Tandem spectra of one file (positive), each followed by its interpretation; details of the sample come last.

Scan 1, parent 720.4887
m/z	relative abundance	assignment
51.0771	4
57.0704	26	C4H9+
71.0859	21	C5H11+
89.0600	38	C4H9O2+
93.0003	7	C2H5O2S+
101.0958	8	C6H13O+
121.0313	25	C4H9O2S+
133.0860	5	C6H13O3+
145.1217	7	C8H17O2+
165.0577	15	C6H13O3S+
172.8193	4
184.0722	16	C9H12O4+•
233.1553	7
276.9858	4	C5H9O11S+
277.1820	100
321.2075	31	C22H27NO+•
339.2177	5
365.2331	7	C21H33O5+
535.7812	5
631.9562	4
696.2985	4
703.4501	5
Call: Ion formula probably C34H74NO12S+. Confidence 0.64. Observed at 19.0 min.

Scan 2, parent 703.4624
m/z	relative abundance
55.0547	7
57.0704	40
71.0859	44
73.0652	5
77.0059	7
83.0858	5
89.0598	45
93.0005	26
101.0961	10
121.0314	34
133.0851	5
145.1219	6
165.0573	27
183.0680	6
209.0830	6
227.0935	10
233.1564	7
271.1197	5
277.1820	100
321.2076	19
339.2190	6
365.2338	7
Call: By mass alone: 145.1219 C8H17O2+, 101.0961 C6H13O+, 89.0598 C4H9O2+, 83.0858 C6H11+, 71.0859 C5H11+, 57.0704 C4H9+, 55.0547 C4H7+. Often a marker: 89.0598 (polyethylene glycol unit); isomers are possible. No confident formula. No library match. Observed at 18.8 min.

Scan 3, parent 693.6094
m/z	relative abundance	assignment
70.0655	32	C4H8N+
83.0855	2
97.1014	3
115.0865	100	C5H11N2O+
116.0704	8	C5H10NO2+
133.0969	4	C5H13N2O2+
141.0653	3
159.0757	3
265.2512	4
333.3247	2
361.3200	10	C23H41N2O+
379.3303	19	C23H43N2O2+
380.3144	11	C23H42NO3+
397.3409	9	C23H45N2O3+
411.3558	4
Call: Ion C42H81N2O5+, likely [M+H]+ of C42H80N2O5; structure open. Likely class: Carboxylic acids and derivatives. Confidence 0.98. Observed at 19.0 min.
Chance of each structure for C42H80N2O5 [M+H]+: CCCCCCCCCCCCCCCC(CC(=O)NC(CCCN)C(=O)O)OC(=O)CCCCCCCCCC1CC1CCCCCC (24%); CCCCCCCCCC=CCCCCCCCC(=O)OC(CCCCCCCCC)CCCCCCCC(=O)NC(CCCN)C(=O)O (3%); CCCCCCCCC=CCCCCCCCCC(=O)OC(CCCCCCCCCCCCCCC)CC(=O)NC(CCCN)C(=O)O (in silico) (3%); none of these (70%)

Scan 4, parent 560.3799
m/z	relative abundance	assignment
55.0548	3
57.0704	8	C4H9+
67.9026	2
83.0856	4
87.0265	18	C4H7S+
89.0421	100	C4H9S+
89.0598	24	C4H9O2+
101.0960	11	C6H13O+
121.0316	2
133.0679	3
145.1214	8	C8H17O2+
205.1245	2
277.1828	2
293.1781	3
Call: Ion formula probably C26H58NO9S+. Confidence 0.66. Observed at 19.0 min.
Chance of each structure for C26H54O9S [M+NH4]+: CCCCOCCOCCOCCOCCOCCSCCOCCOCCOCCOCCCC (in silico) (15%); none of these (85%)

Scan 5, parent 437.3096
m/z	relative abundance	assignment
57.0704	18	C4H9+
207.1128	4
308.1953	100	C16H26N3O3+
374.2423	63	C21H32N3O3+ (C2H9NO lost)
392.2526	49	C21H34N3O4+ (C2H7N lost)
Call: Ion formula probably C23H41N4O4+. Confidence 0.54. Observed at 18.9 min.

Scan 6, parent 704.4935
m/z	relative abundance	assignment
55.0547	8	C4H7+
57.0704	31	C4H9+
66.9067	8
71.0860	31	C5H11+
89.0599	46
93.0006	17
101.0962	11	C6H13O+
121.0315	28
133.0855	8
145.1217	9	C8H17O2+
165.0575	20	C12H7N+•
184.0731	15	C9H12O4+•
227.0941	7
233.1563	7
277.1823	100	C20H23N+•
278.1852	9
321.2071	27	C22H27NO+•
339.2180	7
365.2342	13	C24H31NO2+•
383.2444	5
427.2686	6	C23H39O7+
659.4321	6
Call: Ion formula probably C37H70NO11+. The call may need more than this one scan. Confidence 0.54. Observed at 19.0 min.

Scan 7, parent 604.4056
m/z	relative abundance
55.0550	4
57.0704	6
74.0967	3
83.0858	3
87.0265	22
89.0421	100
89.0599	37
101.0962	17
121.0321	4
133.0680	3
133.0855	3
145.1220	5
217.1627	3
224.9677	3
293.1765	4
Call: By mass alone: 145.1220 C8H17O2+, 101.0962 C6H13O+, 89.0599 C4H9O2+, 57.0704 C4H9+. Often a marker: 89.0599 (polyethylene glycol unit); isomers are possible. No confident formula. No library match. Observed at 18.8 min.

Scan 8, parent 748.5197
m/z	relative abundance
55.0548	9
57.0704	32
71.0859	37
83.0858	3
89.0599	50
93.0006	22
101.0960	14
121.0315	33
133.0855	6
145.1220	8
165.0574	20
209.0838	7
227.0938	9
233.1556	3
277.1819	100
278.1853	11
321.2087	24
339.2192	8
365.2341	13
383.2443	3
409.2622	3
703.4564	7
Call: By mass alone: 145.1220 C8H17O2+, 133.0855 C6H13O3+, 101.0960 C6H13O+, 89.0599 C4H9O2+, 71.0859 C5H11+, 57.0704 C4H9+, 55.0548 C4H7+. Often a marker: 89.0599 (polyethylene glycol unit); isomers are possible. No confident formula. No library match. Observed at 18.8 min.

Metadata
Species: Loktanella acticola
Instrument: Q Exactive Plus
Preparation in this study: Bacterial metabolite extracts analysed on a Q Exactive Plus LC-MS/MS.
Setting: Wadden Sea isolate
Material: bacterial metabolite extract
Study: microbeMASST submission MPI Bremen
